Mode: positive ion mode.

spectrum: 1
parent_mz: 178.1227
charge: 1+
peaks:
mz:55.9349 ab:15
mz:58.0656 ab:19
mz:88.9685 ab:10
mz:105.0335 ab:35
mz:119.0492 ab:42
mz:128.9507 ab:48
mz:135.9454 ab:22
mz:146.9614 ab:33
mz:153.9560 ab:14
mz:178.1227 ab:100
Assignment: Ion C11H16NO+, likely [M]+ of C11H16NO; structure open. Elutes at 5 s.

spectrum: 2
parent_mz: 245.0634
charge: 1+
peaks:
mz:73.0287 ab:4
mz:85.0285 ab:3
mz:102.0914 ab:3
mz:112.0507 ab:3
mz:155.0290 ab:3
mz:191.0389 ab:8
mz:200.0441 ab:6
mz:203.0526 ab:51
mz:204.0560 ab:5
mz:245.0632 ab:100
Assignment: Ion C8H14NaO7+, likely [M+Na]+ of C8H14O7; structure open. A better scan would help confirm this. Elutes at 18 s.
Peak formulas, by exact mass: 73.0287 = C3H5O2+; 85.0285 = C4H5O2+; 203.0526 = C6H12NaO6+; 245.0632 = precursor

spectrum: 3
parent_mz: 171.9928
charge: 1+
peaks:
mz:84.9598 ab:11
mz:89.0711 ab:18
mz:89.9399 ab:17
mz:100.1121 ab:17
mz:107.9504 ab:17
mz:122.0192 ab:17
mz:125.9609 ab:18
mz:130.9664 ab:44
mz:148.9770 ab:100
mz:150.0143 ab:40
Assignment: Likely iron adduct ion: FeC4H8N2O2+. A better scan would help confirm this. Elutes at 6 s.

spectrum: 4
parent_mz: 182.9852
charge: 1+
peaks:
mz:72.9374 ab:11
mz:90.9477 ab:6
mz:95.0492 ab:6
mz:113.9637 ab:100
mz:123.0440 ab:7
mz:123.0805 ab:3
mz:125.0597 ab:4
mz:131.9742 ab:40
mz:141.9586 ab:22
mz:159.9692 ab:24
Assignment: Reads as inorganic or metal-containing ion. Elutes at 5 s.

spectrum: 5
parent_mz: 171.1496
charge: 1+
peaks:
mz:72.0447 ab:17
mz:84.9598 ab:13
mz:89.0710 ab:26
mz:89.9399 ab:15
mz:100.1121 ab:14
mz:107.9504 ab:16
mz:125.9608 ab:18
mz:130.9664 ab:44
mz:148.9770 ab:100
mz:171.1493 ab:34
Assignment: Tentative composition C9H19N2O+. Some main peaks are unassigned, so the spectrum may be mixed. Elutes at 8 s.

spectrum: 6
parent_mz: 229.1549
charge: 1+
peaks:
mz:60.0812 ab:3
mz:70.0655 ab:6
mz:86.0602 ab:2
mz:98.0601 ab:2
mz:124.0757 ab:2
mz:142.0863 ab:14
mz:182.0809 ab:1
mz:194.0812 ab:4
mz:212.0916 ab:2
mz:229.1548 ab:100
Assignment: [M]+ of C11H21N2O3, probably Tmap, CC(C(=O)N1CCCC1C(=O)[O-])[N+](C)(C)C. Elutes at 22 s.
Ranked candidates for C11H20N2O3 [M]+: Tmap, CC(C(=O)N1CCCC1C(=O)[O-])[N+](C)(C)C: 79%; other: 21%
Peak formulas, by exact mass: 60.0812 = C3H10N+ protonated trimethylamine; 70.0655 = C4H8N+ pyrrolinium (proline/pyrrolidine immonium); 86.0602 = C4H8NO+; 98.0601 = C5H8NO+; 124.0757 = C7H10NO+; 142.0863 = C7H12NO2+; 229.1548 = precursor

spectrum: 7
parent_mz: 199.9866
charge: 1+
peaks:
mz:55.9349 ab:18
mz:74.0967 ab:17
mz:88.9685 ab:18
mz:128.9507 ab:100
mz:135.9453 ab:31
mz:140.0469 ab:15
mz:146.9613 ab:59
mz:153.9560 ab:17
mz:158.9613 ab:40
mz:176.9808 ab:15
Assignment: Reads as inorganic or metal-containing ion. Elutes at 5 s.

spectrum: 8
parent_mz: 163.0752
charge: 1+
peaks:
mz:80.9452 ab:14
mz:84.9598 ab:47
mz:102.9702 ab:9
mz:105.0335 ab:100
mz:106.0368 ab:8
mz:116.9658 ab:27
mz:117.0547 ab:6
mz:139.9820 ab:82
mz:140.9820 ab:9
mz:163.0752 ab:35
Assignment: Composition C10H11O2+; not identified further. May be an in-source fragment. Some main peaks are unassigned, so the spectrum may be mixed. Elutes at 9 s.

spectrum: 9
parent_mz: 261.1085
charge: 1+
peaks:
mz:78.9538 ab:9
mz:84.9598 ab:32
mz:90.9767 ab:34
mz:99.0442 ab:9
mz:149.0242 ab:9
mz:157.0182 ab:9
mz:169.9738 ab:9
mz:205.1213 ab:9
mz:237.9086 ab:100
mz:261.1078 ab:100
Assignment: Composition C13H18NaO4+; not identified further. This ion alone may not settle the call. Elutes at 8 s.

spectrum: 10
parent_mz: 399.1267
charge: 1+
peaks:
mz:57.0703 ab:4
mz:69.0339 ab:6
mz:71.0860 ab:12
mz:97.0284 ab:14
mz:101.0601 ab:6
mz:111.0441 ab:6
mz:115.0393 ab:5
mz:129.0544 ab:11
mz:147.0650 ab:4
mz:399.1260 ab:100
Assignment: Ion C16H24NaO10+, likely [M+Na]+ of C16H24O10; structure open. A better scan would help confirm this. Elutes at 21 s.
Peak formulas, by exact mass: 57.0703 = C4H9+; 69.0339 = C4H5O+; 71.0860 = C5H11+; 97.0284 = C5H5O2+; 101.0601 = C5H9O2+; 111.0441 = C6H7O2+; 115.0393 = C5H7O3+; 129.0544 = C6H9O3+; 147.0650 = C6H11O4+; 399.1260 = precursor

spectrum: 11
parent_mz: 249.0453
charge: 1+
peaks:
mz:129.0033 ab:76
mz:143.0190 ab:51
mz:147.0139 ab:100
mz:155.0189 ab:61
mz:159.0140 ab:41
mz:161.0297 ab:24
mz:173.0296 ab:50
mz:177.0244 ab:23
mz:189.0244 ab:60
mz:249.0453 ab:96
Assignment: Precursor loses C2H4O2 to 189.0244. Formula candidates: C6H9N4O7+ (83% of fragment height). Elutes at 17 s.

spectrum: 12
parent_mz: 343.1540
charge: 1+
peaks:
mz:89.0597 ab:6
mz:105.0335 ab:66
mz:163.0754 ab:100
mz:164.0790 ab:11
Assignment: [M+H]+ of C20H22O5; best candidate, uncertain: Di(propylene glycol) dibenzoate, CC(COCC(C)OC(=O)c1ccccc1)OC(=O)c1ccccc1. Elutes at 7 s.
Ranked candidates for C20H22O5 [M+H]+: Di(propylene glycol) dibenzoate, CC(COCC(C)OC(=O)c1ccccc1)OC(=O)c1ccccc1: 61%; 2-(2-benzoyloxypropoxy)propyl benzoate, CC(COC(=O)c1ccccc1)OCC(C)OC(=O)c1ccccc1: 11%; 3-(3-benzoyloxypropoxy)propyl benzoate, O=C(OCCCOCCCOC(=O)c1ccccc1)c1ccccc1: 10%; 2-(1-benzoyloxypropan-2-yloxy)propyl benzoate, CC(COC(=O)c1ccccc1)OC(C)COC(=O)c1ccccc1: 9%; other: 9%
Peak formulas, by exact mass: 105.0335 = C7H5O+; 163.0754 = C10H11O2+

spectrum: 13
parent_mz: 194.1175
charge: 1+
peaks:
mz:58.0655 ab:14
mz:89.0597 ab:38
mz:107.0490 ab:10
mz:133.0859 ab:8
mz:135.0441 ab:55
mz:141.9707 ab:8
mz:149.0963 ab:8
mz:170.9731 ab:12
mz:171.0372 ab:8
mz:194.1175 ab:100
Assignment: Ion C11H16NO2+, likely [M+H]+ of C11H15NO2; structure open. Elutes at 3 s.
Ranked candidates for C11H15NO2 [M+H]+: 4-[2-(methylamino)propyl]benzoic acid, CNC(C)Cc1ccc(C(=O)O)cc1: 10%; other: 90%
Peak formulas, by exact mass: 58.0655 = C3H8N+; 107.0490 = C7H7O+; 135.0441 = C8H7O2+; 149.0963 = C10H13O+; 194.1175 = precursor

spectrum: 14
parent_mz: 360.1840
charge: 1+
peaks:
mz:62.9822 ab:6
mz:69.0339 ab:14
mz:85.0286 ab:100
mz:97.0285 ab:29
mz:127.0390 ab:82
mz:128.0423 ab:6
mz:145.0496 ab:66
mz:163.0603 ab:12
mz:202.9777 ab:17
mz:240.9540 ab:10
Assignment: Tentative composition C13H30NO10+. A better scan would help confirm this. Elutes at 15 s.
Peak formulas, by exact mass: 69.0339 = C4H5O+; 85.0286 = C4H5O2+; 97.0285 = C5H5O2+; 127.0390 = C6H7O3+; 145.0496 = C6H9O4+; 163.0603 = C6H11O5+

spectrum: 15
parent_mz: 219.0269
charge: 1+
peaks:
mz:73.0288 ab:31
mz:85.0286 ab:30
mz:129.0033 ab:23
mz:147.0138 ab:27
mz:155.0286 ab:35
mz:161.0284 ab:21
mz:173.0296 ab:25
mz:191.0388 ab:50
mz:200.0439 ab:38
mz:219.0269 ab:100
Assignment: Tentative composition C6H12KO6+. A better scan would help confirm this. Elutes at 16 s.

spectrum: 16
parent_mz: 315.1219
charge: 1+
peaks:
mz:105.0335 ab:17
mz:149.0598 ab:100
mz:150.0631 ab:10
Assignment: [M+H]+ of C18H18O5, probably Diethylene glycol dibenzoate, O=C(OCCOCCOC(=O)c1ccccc1)c1ccccc1. Elutes at 4 s.
Ranked candidates for C18H18O5 [M+H]+: Diethylene glycol dibenzoate, O=C(OCCOCCOC(=O)c1ccccc1)c1ccccc1: 84%; other: 16%
Peak formulas, by exact mass: 105.0335 = C7H5O+ benzoyl; 149.0598 = C9H9O2+ (*CCOC(=O)c1ccccc1)

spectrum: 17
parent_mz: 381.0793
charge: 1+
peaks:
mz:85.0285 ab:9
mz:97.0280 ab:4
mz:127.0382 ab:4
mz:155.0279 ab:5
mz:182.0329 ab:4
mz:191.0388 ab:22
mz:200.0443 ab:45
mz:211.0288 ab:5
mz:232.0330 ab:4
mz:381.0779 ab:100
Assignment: Tentative composition C12H22KO11+. A better scan would help confirm this. Elutes at 17 s.
Peak formulas, by exact mass: 85.0285 = C4H5O2+; 97.0280 = C5H5O2+; 127.0382 = C6H7O3+; 381.0779 = precursor

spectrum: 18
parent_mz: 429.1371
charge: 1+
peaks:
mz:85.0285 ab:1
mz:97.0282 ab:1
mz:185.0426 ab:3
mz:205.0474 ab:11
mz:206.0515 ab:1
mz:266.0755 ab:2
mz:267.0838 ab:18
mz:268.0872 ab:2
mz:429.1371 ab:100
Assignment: [M+Na]+ of C17H26O11; a weak lead is COc1cc(C(O)C(O)CO)cc(OC)c1OC1OC(CO)C(O)C(O)C1O or something close to it. Elutes at 22 s.
Ranked candidates for C17H26O11 [M+Na]+: COc1cc(C(O)C(O)CO)cc(OC)c1OC1OC(CO)C(O)C(O)C1O: 69%; other: 31%
Peak formulas, by exact mass: 85.0285 = C4H5O2+; 97.0282 = C5H5O2+; 185.0426 = C6H10NaO5+; 205.0474 = C9H10NaO4+; 266.0755 = C11H15NaO6+•; 267.0838 = C11H16NaO6+; 429.1371 = precursor

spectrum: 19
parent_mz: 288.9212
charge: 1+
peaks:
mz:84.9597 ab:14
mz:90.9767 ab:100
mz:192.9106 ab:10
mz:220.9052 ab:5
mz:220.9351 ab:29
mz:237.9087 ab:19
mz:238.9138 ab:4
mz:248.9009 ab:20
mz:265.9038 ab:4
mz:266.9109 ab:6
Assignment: Reads as inorganic or metal-containing ion. Elutes at 7 s.

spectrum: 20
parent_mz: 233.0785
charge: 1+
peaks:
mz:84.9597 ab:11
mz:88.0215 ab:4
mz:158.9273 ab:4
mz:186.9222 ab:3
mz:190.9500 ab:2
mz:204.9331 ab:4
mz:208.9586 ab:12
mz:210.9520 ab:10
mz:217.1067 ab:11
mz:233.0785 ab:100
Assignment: Composition C11H14NaO4+; not identified further. This ion alone may not settle the call. Elutes at 14 s.

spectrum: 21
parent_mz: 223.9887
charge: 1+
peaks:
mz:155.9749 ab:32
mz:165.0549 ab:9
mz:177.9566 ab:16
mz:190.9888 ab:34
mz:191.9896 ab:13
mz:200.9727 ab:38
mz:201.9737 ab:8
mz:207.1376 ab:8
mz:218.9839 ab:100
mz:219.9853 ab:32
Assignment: Reads as inorganic or metal-containing ion. Elutes at 14 s.

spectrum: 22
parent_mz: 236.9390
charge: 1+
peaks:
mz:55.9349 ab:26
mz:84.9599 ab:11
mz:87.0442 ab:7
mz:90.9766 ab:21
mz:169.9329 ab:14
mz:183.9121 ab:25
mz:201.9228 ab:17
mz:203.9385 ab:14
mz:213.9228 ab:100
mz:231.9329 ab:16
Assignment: Reads as inorganic or metal-containing ion. Elutes at 6 s.

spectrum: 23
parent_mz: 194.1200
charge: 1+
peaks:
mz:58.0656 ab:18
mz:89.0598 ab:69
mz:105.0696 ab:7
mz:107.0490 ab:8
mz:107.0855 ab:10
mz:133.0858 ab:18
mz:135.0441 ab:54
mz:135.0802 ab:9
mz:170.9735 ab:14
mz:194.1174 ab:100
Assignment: Ion C11H16NO2+, likely [M+H]+ of C11H15NO2; structure open. Elutes at 13 s.
Peak formulas, by exact mass: 58.0656 = C3H8N+; 105.0696 = C8H9+; 107.0490 = C7H7O+; 107.0855 = C8H11+; 135.0441 = C8H7O2+; 135.0802 = C9H11O+; 194.1174 = precursor

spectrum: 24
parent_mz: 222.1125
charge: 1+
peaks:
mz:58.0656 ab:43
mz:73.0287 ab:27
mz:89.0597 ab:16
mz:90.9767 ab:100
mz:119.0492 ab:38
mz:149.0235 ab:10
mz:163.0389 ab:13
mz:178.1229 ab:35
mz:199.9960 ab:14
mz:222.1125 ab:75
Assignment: Tentative composition C12H16NO3+. Elutes at 6 s.
Peak formulas, by exact mass: 58.0656 = C3H8N+; 73.0287 = C3H5O2+; 119.0492 = C8H7O+; 149.0235 = C8H5O3+; 163.0389 = C9H7O3+; 178.1229 = C11H16NO+; 222.1125 = precursor

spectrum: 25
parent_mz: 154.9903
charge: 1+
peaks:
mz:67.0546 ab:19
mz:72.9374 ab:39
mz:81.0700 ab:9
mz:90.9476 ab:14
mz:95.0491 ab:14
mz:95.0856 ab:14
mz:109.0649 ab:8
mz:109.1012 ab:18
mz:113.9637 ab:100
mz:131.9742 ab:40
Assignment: Likely iron adduct ion: FeC4H7N2O+. Elutes at 10 s.

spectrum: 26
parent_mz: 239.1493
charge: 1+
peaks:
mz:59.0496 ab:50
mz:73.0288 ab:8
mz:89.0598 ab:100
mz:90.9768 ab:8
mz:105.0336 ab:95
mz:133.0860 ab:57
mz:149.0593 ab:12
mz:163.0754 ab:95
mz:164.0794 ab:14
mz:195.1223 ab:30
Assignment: [M+H]+ of C10H22O6; a weak lead is pentaethylene glycol, OCCOCCOCCOCCOCCO or something close to it. Elutes at 6 s.
Ranked candidates for C10H22O6 [M+H]+: pentaethylene glycol, OCCOCCOCCOCCOCCO: 27%; other: 73%
Peak formulas, by exact mass: 59.0496 = C3H7O+; 73.0288 = C3H5O2+; 89.0598 = C4H9O2+; 105.0336 = C7H5O+; 133.0860 = C6H13O3+; 195.1223 = C8H19O5+

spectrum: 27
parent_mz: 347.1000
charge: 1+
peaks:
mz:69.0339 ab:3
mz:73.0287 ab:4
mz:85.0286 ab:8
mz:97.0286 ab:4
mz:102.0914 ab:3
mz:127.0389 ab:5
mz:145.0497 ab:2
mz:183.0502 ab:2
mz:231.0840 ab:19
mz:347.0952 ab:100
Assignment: Small ions: 85.0286 C4H5O2+, 73.0287 C3H5O2+, 69.0339 C4H5O+. Elutes at 17 s.

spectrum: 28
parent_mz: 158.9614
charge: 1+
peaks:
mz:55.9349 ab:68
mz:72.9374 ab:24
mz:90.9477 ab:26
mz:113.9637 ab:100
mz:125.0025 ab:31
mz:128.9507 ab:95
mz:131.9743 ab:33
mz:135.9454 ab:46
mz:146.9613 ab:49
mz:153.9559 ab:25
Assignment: Reads as inorganic or metal-containing ion. Elutes at 5 s.

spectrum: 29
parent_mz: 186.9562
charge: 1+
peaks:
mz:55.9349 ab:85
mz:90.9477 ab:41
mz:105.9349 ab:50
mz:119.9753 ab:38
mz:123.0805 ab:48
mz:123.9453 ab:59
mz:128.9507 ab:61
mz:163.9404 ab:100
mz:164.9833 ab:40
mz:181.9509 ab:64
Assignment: Reads as inorganic or metal-containing ion. Elutes at 6 s.

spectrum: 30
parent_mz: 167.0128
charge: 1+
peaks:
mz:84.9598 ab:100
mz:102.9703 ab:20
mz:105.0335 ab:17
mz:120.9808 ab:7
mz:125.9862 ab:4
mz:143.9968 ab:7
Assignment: Reads as inorganic or metal-containing ion. Elutes at 5 s.

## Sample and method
Organism or sample type: Homo sapiens
Acquired on: Q Exactive
Sample metadata: material: arm skin swab; extract: ethanol-water (9:1); time: day 5; method: C18 reverse phase, positive ESI, Q Exactive
